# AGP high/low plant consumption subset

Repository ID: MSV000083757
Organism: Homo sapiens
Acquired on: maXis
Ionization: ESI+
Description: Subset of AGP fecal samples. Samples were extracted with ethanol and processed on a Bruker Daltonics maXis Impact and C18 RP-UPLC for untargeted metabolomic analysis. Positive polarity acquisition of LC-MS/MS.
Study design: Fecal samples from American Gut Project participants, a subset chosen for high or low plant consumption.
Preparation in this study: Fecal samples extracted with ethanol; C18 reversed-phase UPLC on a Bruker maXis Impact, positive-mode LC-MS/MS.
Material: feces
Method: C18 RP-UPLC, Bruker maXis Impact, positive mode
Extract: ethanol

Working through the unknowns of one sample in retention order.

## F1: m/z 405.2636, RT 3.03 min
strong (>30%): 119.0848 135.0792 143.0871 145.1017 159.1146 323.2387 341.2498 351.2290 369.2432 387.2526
Ion formula C24H37O5+; adduct and structure open.

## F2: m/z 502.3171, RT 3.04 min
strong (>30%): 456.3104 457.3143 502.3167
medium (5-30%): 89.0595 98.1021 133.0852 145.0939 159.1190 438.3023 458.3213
Ion formula probably C29H44NO6+. (p = 0.63).
Assigned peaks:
502.3167 C29H44NO6+ precursor
456.3104 C28H42NO4+
438.3023 C28H40NO3+

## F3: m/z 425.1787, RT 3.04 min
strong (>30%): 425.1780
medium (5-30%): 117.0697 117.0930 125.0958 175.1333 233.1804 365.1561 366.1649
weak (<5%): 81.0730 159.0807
Ion formula probably C19H30NaO9+.
